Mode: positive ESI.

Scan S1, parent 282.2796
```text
242.261 | 4
147.118 | 8 (C11H15+)
137.136 | 4
137.095 | 5 (C9H13O+)
133.101 | 10 (C10H13+)
128.108 | 7 (C7H14NO+)
123.119 | 9
123.080 | 8 (C8H11O+)
121.101 | 13 (C9H13+)
120.087 | 4
119.086 | 16 (C9H11+)
114.093 | 11 (C6H12NO+)
111.081 | 12 (C7H11O+)
110.103 | 4
109.102 | 38 (C8H13+)
107.087 | 28 (C8H11+)
105.069 | 12 (C8H9+)
100.079 | 11
97.101 | 24 (C7H13+)
97.065 | 15 (C6H9O+)
95.087 | 100 (C7H11+)
95.048 | 8 (C6H7O+)
```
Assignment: C18H36NO+; most likely C18H35NO as [M+H]+. No structure assigned. Retention time: 13.1 min.

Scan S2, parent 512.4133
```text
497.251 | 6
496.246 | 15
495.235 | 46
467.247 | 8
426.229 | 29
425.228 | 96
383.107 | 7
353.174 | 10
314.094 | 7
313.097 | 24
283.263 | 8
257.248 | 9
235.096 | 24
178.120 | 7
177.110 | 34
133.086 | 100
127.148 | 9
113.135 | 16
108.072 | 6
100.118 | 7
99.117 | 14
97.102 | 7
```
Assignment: Best ion formula, uncertain: C26H58NO8+. Some main peaks are unassigned, so the spectrum may be mixed. Retention time: 12.8 min.

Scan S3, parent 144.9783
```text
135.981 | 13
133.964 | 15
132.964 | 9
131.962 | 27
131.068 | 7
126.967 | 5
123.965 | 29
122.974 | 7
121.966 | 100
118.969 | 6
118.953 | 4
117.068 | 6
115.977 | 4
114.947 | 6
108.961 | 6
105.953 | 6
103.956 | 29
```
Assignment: Likely inorganic or metal-containing ion. Retention time: 13.0 min.

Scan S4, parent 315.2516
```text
214.901 | 4
204.126 | 13
203.129 | 38 (C10H19O4+)
186.121 | 10
185.117 | 40 (C10H17O3+)
157.118 | 6
149.949 | 4
149.095 | 5 (C10H13O+)
140.114 | 16
139.112 | 100 (C9H15O+)
123.116 | 7 (C9H15+)
122.105 | 12
121.101 | 46 (C9H13+)
113.112 | 4
111.116 | 22 (C8H15+)
109.099 | 4
101.058 | 6
98.103 | 4
97.101 | 63 (C7H13+)
97.065 | 40 (C6H9O+)
96.091 | 5
95.085 | 27 (C7H11+)
```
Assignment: Tentatively Dibutyl sebacate, CCCCOC(=O)CCCCCCCCC(=O)OCCCC (C18H34O4, [M+H]+). Class: Fatty Acyls. Retention time: 12.9 min.
Possible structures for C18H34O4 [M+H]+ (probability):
  Dibutyl sebacate, CCCCOC(=O)CCCCCCCCC(=O)OCCCC: 0.61
  10-octoxy-10-oxodecanoic acid, CCCCCCCCOC(=O)CCCCCCCCC(=O)O: 0.03
  something else: 0.36

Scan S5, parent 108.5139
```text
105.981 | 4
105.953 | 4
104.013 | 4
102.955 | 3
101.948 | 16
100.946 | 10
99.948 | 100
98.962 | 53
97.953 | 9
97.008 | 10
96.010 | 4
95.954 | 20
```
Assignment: Likely inorganic or metal-containing ion. Retention time: 13.0 min.

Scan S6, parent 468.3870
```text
378.339 | 9 (C24H44NO2+)
358.147 | 11
356.135 | 15
355.116 | 27
283.176 | 14 (C12H27O7+)
257.257 | 12
237.945 | 9
207.102 | 9
177.109 | 25
170.119 | 11 (C9H16NO2+)
169.201 | 12
149.021 | 9
134.090 | 23
133.108 | 13
133.085 | 100
123.120 | 9
121.063 | 8
119.086 | 9 (C9H11+)
117.091 | 9 (C6H13O2+)
111.119 | 10 (C8H15+)
99.116 | 10 (C7H15+)
95.087 | 9 (C7H11+)
```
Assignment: Best ion formula, uncertain: C24H54NO7+. Retention time: 12.8 min.
Possible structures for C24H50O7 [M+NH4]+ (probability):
  Hexaethylene glycol monododecyl ether, CCCCCCCCCCCCOCCOCCOCCOCCOCCOCCO: 0.39
  something else: 0.61

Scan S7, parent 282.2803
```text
161.136 | 5
151.111 | 6 (C10H15O+)
147.117 | 6 (C11H15+)
135.116 | 6 (C10H15+)
133.100 | 13 (C10H13+)
128.105 | 5 (C7H14NO+)
123.119 | 12
121.102 | 11 (C9H13+)
119.086 | 17 (C9H11+)
114.091 | 6 (C6H12NO+)
111.119 | 8 (C8H15+)
111.082 | 5
109.101 | 36 (C8H13+)
108.090 | 5
107.085 | 16 (C8H11+)
105.071 | 18 (C8H9+)
100.075 | 16 (C5H10NO+)
98.102 | 6
97.102 | 24 (C7H13+)
97.064 | 17 (C6H9O+)
96.088 | 10
95.086 | 100 (C7H11+)
```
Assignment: Tentatively the lipid FA 18:1 amide (C18H35NO, [M+H]+). Retention time: 13.0 min.

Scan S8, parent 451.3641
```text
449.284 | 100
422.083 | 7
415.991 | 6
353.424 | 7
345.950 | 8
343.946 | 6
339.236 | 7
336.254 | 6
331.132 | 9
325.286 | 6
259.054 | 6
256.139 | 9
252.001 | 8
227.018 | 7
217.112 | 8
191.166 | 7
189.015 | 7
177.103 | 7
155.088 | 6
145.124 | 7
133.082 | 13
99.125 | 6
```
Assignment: Best ion formula, uncertain: C24H51O7+. Another ion of the same compound would help confirm this. Some main peaks are unassigned, so the spectrum may be mixed. Retention time: 12.8 min.

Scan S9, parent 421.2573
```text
419.284 | 21
327.174 | 8
311.255 | 7
309.156 | 4
252.123 | 4
238.069 | 7
184.946 | 14
183.958 | 4
182.953 | 16
167.039 | 6
166.020 | 4
165.018 | 19 (C8H5O4+)
164.986 | 5
150.027 | 22
149.024 | 100 (C8H5O3+)
146.969 | 4
143.104 | 4
125.097 | 23 (C8H13O+)
107.089 | 7
98.105 | 4
97.101 | 27 (C7H13+)
97.062 | 5
```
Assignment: Best ion formula, uncertain: C24H37O6+. Retention time: 12.9 min.

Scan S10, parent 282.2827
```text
147.115 | 17 (C11H15+)
139.113 | 9 (C9H15O+)
137.098 | 7
135.113 | 9
133.101 | 12 (C10H13+)
123.115 | 21 (C9H15+)
121.103 | 31 (C9H13+)
119.085 | 25 (C9H11+)
114.092 | 16 (C6H12NO+)
111.082 | 25 (C7H11O+)
109.101 | 51 (C8H13+)
109.068 | 6
107.086 | 25 (C8H11+)
105.070 | 32 (C8H9+)
100.075 | 14 (C5H10NO+)
98.097 | 7 (C6H12N+)
97.117 | 8
97.101 | 37 (C7H13+)
97.065 | 22 (C6H9O+)
96.090 | 13
95.087 | 100 (C7H11+)
95.049 | 7 (C6H7O+)
```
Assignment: Tentatively the lipid FA 18:1 amide (C18H35NO, [M+H]+). Retention time: 13.0 min.

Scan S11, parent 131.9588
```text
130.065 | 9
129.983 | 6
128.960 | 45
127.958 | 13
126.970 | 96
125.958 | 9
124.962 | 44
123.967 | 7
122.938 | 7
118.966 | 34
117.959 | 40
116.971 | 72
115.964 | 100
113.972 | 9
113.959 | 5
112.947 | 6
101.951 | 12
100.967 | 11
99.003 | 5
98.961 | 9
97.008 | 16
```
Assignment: Likely inorganic or metal-containing ion. Retention time: 13.0 min.

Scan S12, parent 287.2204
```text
249.884 | 13
203.128 | 71 (C10H19O4+)
185.115 | 56
165.971 | 11
162.902 | 22
160.992 | 14
149.121 | 14
149.101 | 11
140.111 | 27
139.113 | 100 (C9H15O+)
132.982 | 11
131.930 | 16
131.087 | 14 (C10H11+)
122.102 | 43
121.101 | 94 (C9H13+)
116.069 | 13
111.118 | 27 (C8H15+)
98.105 | 12
97.971 | 16
97.102 | 62 (C7H13+)
97.064 | 30 (C6H9O+)
95.086 | 19 (C7H11+)
```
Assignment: C16H31O4+; most likely C16H30O4 as [M+H]+. No structure assigned. Class: Fatty Acyls. Retention time: 12.8 min.

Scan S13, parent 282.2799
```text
242.252 | 13
200.864 | 9
190.870 | 8
147.115 | 10
135.113 | 21
133.103 | 22
123.120 | 10
122.102 | 9
121.099 | 15
119.082 | 10
114.091 | 26 (C6H12NO+)
111.079 | 9 (C7H11O+)
109.102 | 55 (C8H13+)
107.086 | 33 (C8H11+)
105.068 | 27 (C8H9+)
100.076 | 34 (C5H10NO+)
99.083 | 9
98.099 | 9
97.102 | 30 (C7H13+)
97.067 | 24
96.090 | 10
95.086 | 100 (C7H11+)
```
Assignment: Tentatively the lipid FA 18:1 amide (C18H35NO, [M+H]+). Retention time: 13.2 min.

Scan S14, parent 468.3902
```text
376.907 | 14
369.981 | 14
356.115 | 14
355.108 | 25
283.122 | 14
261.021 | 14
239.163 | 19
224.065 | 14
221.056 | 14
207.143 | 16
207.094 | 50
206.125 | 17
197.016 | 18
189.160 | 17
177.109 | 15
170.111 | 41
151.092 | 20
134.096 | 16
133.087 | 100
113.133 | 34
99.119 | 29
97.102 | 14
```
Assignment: Best ion formula, uncertain: C24H54NO7+. A better scan would help confirm this. Some main peaks are unassigned, so the spectrum may be mixed. Retention time: 12.8 min.

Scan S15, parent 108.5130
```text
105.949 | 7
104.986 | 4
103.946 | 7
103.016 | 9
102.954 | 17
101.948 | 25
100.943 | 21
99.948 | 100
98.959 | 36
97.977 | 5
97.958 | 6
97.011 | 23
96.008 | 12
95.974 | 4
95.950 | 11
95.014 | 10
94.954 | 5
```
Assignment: Likely inorganic or metal-containing ion. Retention time: 13.2 min.

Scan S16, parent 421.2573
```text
419.281 | 21
355.230 | 5 (C23H31O3+)
339.273 | 4
327.167 | 7
308.144 | 5
238.062 | 4
184.950 | 7
183.956 | 4
182.952 | 17
176.968 | 4
166.986 | 7
166.030 | 5
165.019 | 49 (C8H5O4+)
150.028 | 10
149.023 | 100 (C8H5O3+)
143.106 | 5 (C8H15O2+)
141.087 | 7
127.110 | 8
125.096 | 17 (C8H13O+)
98.104 | 7
97.100 | 9 (C7H13+)
95.086 | 4
```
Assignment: Best ion formula, uncertain: C24H37O6+. Retention time: 12.9 min.

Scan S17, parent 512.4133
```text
496.230 | 8
495.234 | 42
427.259 | 7
426.230 | 15
425.229 | 55
383.113 | 9
371.218 | 7
357.105 | 6
277.071 | 6
213.221 | 6 (C14H29O+)
195.105 | 7
184.189 | 7
177.114 | 33
169.214 | 9
169.192 | 19
135.099 | 10
133.122 | 6 (C7H17O2+)
133.087 | 100 (C6H13O3+)
127.147 | 13 (C9H19+)
113.132 | 15 (C8H17+)
99.119 | 22 (C7H15+)
97.102 | 14 (C7H13+)
```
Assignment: Best ion formula, uncertain: C26H58NO8+. Retention time: 12.8 min.

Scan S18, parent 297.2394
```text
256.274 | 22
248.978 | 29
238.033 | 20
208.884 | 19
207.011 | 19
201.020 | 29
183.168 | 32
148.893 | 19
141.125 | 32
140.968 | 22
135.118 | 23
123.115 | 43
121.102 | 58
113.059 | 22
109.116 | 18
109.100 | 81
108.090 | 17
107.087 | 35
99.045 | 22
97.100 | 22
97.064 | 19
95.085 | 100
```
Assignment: Best ion formula, uncertain: C18H33O3+. Some main peaks are unassigned, so the spectrum may be mixed. Retention time: 12.9 min.

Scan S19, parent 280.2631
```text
147.116 | 8 (C11H15+)
137.098 | 6
135.117 | 6 (C10H15+)
133.102 | 12 (C10H13+)
128.108 | 4 (C7H14NO+)
125.097 | 5 (C8H13O+)
123.118 | 13 (C9H15+)
121.101 | 12 (C9H13+)
119.086 | 18 (C9H11+)
114.092 | 7 (C6H12NO+)
111.081 | 9 (C7H11O+)
109.101 | 47 (C8H13+)
109.065 | 6 (C7H9O+)
107.086 | 21 (C8H11+)
105.070 | 20 (C8H9+)
100.076 | 14 (C5H10NO+)
98.099 | 6
97.102 | 21 (C7H13+)
97.066 | 15 (C6H9O+)
96.089 | 9
95.086 | 100 (C7H11+)
95.050 | 4 (C6H7O+)
```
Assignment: Best ion formula, uncertain: C18H34NO+. A better scan would help confirm this. Retention time: 12.9 min.

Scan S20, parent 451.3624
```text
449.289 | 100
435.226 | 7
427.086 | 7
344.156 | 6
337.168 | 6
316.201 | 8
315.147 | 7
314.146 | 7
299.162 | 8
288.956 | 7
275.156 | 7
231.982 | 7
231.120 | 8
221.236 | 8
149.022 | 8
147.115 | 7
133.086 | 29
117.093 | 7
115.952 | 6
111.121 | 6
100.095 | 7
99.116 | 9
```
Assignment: Best ion formula, uncertain: C24H51O7+. Another ion of the same compound would help confirm this. Some main peaks are unassigned, so the spectrum may be mixed. Retention time: 12.8 min.

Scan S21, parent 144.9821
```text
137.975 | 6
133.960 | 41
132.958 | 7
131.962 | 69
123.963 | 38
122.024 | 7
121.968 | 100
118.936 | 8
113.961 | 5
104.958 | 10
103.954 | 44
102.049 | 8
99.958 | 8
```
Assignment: Likely inorganic or metal-containing ion. Retention time: 13.0 min.

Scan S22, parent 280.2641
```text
242.265 | 11
199.060 | 8
165.019 | 8
155.014 | 8
149.130 | 16
149.020 | 34
137.095 | 10 (C9H13O+)
133.106 | 10
121.103 | 10
119.091 | 8
115.962 | 8
111.085 | 10
109.101 | 31 (C8H13+)
107.084 | 28 (C8H11+)
105.068 | 13
102.087 | 8
100.077 | 18 (C5H10NO+)
98.100 | 8
97.103 | 22
97.063 | 13 (C6H9O+)
96.088 | 18
95.087 | 100 (C7H11+)
```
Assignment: Best ion formula, uncertain: C18H34NO+. Retention time: 12.9 min.

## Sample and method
Organism or sample type: Penicillium solitum
Instrument: compact
Preparation in this study: Cultures grown on Cheese Curd Agar, extracted with acetonitrile, analysed by LC-MS/MS on a Bruker compact instrument.
Method: LC-MS/MS, Bruker compact
Medium: Cheese Curd Agar
Genotype: laeA knockout
Extract: acetonitrile
Data set: 20200304 WT laeA P.solitum extracts
Keywords: fungi, laeA
